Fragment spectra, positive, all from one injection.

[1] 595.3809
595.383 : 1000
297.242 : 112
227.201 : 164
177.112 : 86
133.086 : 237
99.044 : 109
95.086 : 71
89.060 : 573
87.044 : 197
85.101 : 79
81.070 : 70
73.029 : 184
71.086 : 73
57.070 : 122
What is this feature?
Ion formula probably C31H56NaO9+. This ion alone may not settle the call. Estimated probability 0.67. tR 6.9 min.
Peak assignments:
  595.383 C31H56NaO9+ precursor
  297.242 C18H33O3+
  227.201 C14H27O2+
  99.044 C5H7O2+
  95.086 C7H11+
  87.044 C4H7O2+
  85.101 C6H13+
  81.070 C6H9+
  73.029 C3H5O2+
  71.086 C5H11+
  57.070 C4H9+

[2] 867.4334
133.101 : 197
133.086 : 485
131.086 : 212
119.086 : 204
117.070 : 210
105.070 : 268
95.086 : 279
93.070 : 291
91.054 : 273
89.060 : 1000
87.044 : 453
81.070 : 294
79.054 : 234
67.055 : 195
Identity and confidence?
Small ions: 131.086 C10H11+, 119.086 C9H11+, 117.070 C9H9+, 105.070 C8H9+, 95.086 C7H11+, 93.070 C7H9+, 91.054 C7H7+, 89.060 C4H9O2+, 87.044 C4H7O2+, 81.070 C6H9+, 79.054 C6H7+, 67.055 C5H7+. tR 6.9 min.

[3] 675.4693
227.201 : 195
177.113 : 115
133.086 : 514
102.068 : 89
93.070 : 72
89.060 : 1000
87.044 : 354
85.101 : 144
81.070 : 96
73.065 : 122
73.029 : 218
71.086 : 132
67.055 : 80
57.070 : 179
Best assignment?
Small ions: 93.070 C7H9+, 89.060 C4H9O2+, 87.044 C4H7O2+, 85.101 C6H13+, 81.070 C6H9+, 73.065 C4H9O+, 73.029 C3H5O2+, 71.086 C5H11+, 67.055 C5H7+, 57.070 C4H9+. Formula candidates: C36H67O11+ (score 0.47, explains 100%). tR 6.9 min.

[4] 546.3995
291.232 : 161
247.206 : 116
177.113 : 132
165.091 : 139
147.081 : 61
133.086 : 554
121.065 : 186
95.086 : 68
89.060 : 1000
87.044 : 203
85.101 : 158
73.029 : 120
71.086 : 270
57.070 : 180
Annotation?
Tentatively CCCCCCCCCc1ccc(OCCOCCOCCOCCOCCOCCOCCO)cc1 (C29H52O8, [M+NH4]+). Class: Phenol ethers. Estimated probability 0.52. tR 6.9 min.
Peak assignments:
  291.232 C19H31O2+
  247.206 C17H27O+
  165.091 C10H13O2+
  147.081 C10H11O+
  121.065 C8H9O+
  95.086 C7H11+
  87.044 C4H7O2+
  85.101 C6H13+
  73.029 C3H5O2+
  71.086 C5H11+
  57.070 C4H9+
Chance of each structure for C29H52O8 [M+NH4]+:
  CCCCCCCCCc1ccc(OCCOCCOCCOCCOCCOCCOCCO)cc1: 0.52
  CCCCCCC(C)(C)c1ccc(OCCOCCOCCOCCOCCOCCOCCO)cc1: 0.09
  CCC(C)CCC(CC)c1ccc(OCCOCCOCCOCCOCCOCCOCCO)cc1: 0.04
  other: 0.35

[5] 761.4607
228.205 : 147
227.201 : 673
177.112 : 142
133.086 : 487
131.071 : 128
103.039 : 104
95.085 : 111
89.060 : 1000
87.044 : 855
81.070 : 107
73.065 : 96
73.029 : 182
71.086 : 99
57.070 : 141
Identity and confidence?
Small ions: 131.071 C6H11O3+, 103.039 C4H7O3+, 95.085 C7H11+, 89.060 C4H9O2+, 87.044 C4H7O2+, 81.070 C6H9+, 73.065 C4H9O+, 73.029 C3H5O2+, 71.086 C5H11+, 57.070 C4H9+. tR 6.9 min.

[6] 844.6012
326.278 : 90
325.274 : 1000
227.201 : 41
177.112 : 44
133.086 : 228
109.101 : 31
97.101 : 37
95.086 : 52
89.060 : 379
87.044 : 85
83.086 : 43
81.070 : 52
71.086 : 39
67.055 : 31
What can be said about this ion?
Small ions: 95.086 C7H11+, 89.060 C4H9O2+, 87.044 C4H7O2+, 81.070 C6H9+. tR 6.9 min.

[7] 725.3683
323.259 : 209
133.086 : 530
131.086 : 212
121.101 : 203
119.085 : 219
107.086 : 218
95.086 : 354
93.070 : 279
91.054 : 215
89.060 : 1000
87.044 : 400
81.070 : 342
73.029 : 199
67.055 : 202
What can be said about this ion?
Small ions: 131.086 C10H11+, 121.101 C9H13+, 119.085 C9H11+, 107.086 C8H11+, 95.086 C7H11+, 93.070 C7H9+, 91.054 C7H7+, 89.060 C4H9O2+, 87.044 C4H7O2+, 81.070 C6H9+, 73.029 C3H5O2+, 67.055 C5H7+. Formula candidates: C44H53O9+ (score 0.42, explains 100%). tR 6.9 min.

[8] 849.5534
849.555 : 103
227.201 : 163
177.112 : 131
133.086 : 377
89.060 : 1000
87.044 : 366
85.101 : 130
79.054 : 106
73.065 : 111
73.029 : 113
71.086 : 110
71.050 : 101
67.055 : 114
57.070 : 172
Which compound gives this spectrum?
Small ions: 89.060 C4H9O2+, 87.044 C4H7O2+, 85.101 C6H13+, 79.054 C6H7+, 73.065 C4H9O+, 73.029 C3H5O2+, 71.086 C5H11+, 71.050 C4H7O+, 67.055 C5H7+, 57.070 C4H9+. tR 6.9 min.

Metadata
MS platform: Q Exactive
Study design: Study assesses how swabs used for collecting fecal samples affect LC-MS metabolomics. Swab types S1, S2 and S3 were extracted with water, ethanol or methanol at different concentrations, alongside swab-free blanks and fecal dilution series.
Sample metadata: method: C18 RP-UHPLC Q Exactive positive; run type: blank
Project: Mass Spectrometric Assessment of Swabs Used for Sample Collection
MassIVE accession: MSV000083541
